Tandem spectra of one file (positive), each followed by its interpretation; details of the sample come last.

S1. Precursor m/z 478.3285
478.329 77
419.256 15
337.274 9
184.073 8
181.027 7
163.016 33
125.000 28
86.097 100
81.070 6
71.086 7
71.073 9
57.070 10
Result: Tentatively the lipid LPC 16:0 (C24H50NO7P, [M+H-H2O]+). (p = 0.69). Eluted at 6.2 min.
Peak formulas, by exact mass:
- 57.070 C4H9+
- 71.086 C5H11+
- 81.070 C6H9+
- 86.097 C5H12N+
- 125.000 C2H6O4P+
- 163.016 C5H8O4P+
- 181.027 C5H10O5P+
- 184.073 C5H15NO4P+
- 337.274 C21H37O3+
- 419.256 C21H40O6P+
- 478.329 C24H49NO6P+ precursor

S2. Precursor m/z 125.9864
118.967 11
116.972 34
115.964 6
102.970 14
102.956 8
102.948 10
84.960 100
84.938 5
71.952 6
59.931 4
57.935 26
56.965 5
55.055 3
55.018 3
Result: Likely inorganic or metal-containing ion. (p = 0.80). Eluted at 6.3 min.

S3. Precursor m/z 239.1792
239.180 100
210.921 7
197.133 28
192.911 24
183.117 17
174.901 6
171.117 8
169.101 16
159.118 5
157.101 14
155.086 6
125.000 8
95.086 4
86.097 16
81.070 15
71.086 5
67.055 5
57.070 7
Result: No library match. No confident formula. Mass differences fit C3H6 to 197.133, C4H8 to 183.117, C5H8 to 171.117. Small ions: 171.117 C13H15+, 169.101 C13H13+, 157.101 C12H13+, 155.086 C12H11+, 95.086 C7H11+, 81.070 C6H9+, 67.055 C5H7+, 57.070 C4H9+. Eluted at 6.3 min.

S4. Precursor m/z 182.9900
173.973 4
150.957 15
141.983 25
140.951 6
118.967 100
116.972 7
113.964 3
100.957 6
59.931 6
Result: Likely inorganic or metal-containing ion. (p = 0.80). Eluted at 6.3 min.

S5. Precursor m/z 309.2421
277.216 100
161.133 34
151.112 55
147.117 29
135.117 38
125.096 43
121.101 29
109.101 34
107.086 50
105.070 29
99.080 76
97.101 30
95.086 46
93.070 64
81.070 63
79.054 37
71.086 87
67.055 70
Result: Tentatively the lipid FA 18:3;O methyl ester (C19H32O3, [M+H]+). (p = 0.63). Eluted at 6.3 min.
Peak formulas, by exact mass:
- 67.055 C5H7+
- 71.086 C5H11+
- 79.054 C6H7+
- 81.070 C6H9+
- 93.070 C7H9+
- 95.086 C7H11+
- 97.101 C7H13+
- 99.080 C6H11O+
- 105.070 C8H9+
- 107.086 C8H11+
- 109.101 C8H13+
- 121.101 C9H13+
- 125.096 C8H13O+
- 135.117 C10H15+
- 147.117 C11H15+
- 151.112 C10H15O+
- 161.133 C12H17+
- 277.216 C18H29O2+

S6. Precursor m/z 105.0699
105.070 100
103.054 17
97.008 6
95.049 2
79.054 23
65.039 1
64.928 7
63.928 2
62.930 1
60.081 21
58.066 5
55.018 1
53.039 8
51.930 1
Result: The ion is C8H9+. Eluted at 6.3 min.

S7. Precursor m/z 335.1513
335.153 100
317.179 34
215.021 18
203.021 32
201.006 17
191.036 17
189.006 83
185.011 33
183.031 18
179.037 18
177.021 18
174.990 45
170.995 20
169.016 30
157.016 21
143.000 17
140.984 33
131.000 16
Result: Reads as nickel adduct ion (NiC16H27N3O+). (p = 0.84). Eluted at 6.3 min.

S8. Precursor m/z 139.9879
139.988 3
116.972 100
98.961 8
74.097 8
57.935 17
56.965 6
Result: Likely inorganic or metal-containing ion. This scan alone may not settle the call. (p = 0.78). Eluted at 6.3 min.

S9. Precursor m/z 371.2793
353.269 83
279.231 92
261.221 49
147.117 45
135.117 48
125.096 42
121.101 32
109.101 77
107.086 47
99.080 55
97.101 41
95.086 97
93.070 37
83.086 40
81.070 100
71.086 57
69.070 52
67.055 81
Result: Ion C21H39O5+, likely [M+H]+ of C21H38O5; structure open. (p = 0.71). Eluted at 6.3 min.
Peak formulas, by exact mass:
- 67.055 C5H7+
- 69.070 C5H9+
- 71.086 C5H11+
- 81.070 C6H9+
- 83.086 C6H11+
- 93.070 C7H9+
- 95.086 C7H11+
- 97.101 C7H13+
- 99.080 C6H11O+
- 107.086 C8H11+
- 109.101 C8H13+
- 121.101 C9H13+
- 125.096 C8H13O+
- 135.117 C10H15+
- 147.117 C11H15+
- 261.221 C18H29O+
- 279.231 C18H31O2+
- 353.269 C21H37O4+

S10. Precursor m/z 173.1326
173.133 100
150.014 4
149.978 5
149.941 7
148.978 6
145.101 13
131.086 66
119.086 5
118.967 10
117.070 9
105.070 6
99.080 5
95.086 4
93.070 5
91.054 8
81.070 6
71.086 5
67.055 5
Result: The ion is C13H17+. This scan alone may not settle the call. (p = 0.91). Eluted at 6.3 min.
Peak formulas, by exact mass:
- 67.055 C5H7+
- 71.086 C5H11+
- 81.070 C6H9+
- 91.054 C7H7+
- 93.070 C7H9+
- 95.086 C7H11+
- 105.070 C8H9+
- 117.070 C9H9+
- 119.086 C9H11+
- 131.086 C10H11+
- 145.101 C11H13+
- 173.133 C13H17+ precursor

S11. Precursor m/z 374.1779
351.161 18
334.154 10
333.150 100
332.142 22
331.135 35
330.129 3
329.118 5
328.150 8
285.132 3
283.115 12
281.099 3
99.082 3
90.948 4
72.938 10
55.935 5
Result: Likely metal adduct ion. (p = 0.58). Eluted at 6.4 min.

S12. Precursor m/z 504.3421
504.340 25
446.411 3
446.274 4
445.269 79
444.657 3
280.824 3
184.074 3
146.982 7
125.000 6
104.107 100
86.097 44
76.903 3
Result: Tentatively the lipid LPC O-16:0 (C24H52NO6P, [M+Na]+). (p = 0.64). Eluted at 6.4 min.
Peak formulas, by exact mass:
- 86.097 C5H12N+
- 104.107 C5H14NO+
- 146.982 C2H5NaO4P+
- 445.269 C21H43NaO6P+
- 504.340 C24H52NNaO6P+ precursor

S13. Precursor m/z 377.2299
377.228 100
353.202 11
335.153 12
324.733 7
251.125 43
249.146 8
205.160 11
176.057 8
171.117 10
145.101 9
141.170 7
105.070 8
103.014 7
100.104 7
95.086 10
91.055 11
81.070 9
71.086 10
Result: Ion formula probably C20H34NaO5+. (p = 0.77). Eluted at 6.4 min.
Peak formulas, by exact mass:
- 71.086 C5H11+
- 81.070 C6H9+
- 91.055 C7H7+
- 95.086 C7H11+
- 105.070 C8H9+
- 145.101 C11H13+
- 171.117 C13H15+
- 205.160 C14H21O+
- 249.146 C13H22NaO3+
- 251.125 C12H20NaO4+
- 377.228 C20H34NaO5+ precursor

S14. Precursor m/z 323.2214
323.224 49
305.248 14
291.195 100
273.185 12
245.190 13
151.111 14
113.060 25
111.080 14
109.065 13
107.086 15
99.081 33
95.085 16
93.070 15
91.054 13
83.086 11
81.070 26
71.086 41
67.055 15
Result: Tentatively the lipid FA 18:4;O2 methyl ester (C19H30O4, [M+H]+). (p = 0.54). Eluted at 6.4 min.
Peak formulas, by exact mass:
- 67.055 C5H7+
- 71.086 C5H11+
- 81.070 C6H9+
- 83.086 C6H11+
- 91.054 C7H7+
- 93.070 C7H9+
- 95.085 C7H11+
- 99.081 C6H11O+
- 107.086 C8H11+
- 109.065 C7H9O+
- 111.080 C7H11O+
- 113.060 C6H9O2+
- 151.111 C10H15O+
- 245.190 C17H25O+
- 273.185 C18H25O2+
- 291.195 C18H27O3+
- 323.224 C19H31O4+ precursor

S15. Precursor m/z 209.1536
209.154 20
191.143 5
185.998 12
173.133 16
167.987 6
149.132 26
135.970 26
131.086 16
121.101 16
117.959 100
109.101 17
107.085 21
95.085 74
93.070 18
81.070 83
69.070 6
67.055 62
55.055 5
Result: The ion is C13H21O2+. (p = 1.00). Eluted at 6.4 min.
Peak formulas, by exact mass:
- 55.055 C4H7+
- 67.055 C5H7+
- 69.070 C5H9+
- 81.070 C6H9+
- 93.070 C7H9+
- 95.085 C7H11+
- 107.085 C8H11+
- 109.101 C8H13+
- 121.101 C9H13+
- 131.086 C10H11+
- 149.132 C11H17+
- 173.133 C13H17+
- 191.143 C13H19O+
- 209.154 C13H21O2+ precursor

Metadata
Source: Mus musculus
Acquired on: Q Exactive
Run details: method: C18 reverse phase, positive ESI, Q Exactive; sex: female; extract: methanol-water (1:1); material: kidney
Project: ABX 3D Mouse Plates 17-21
MassIVE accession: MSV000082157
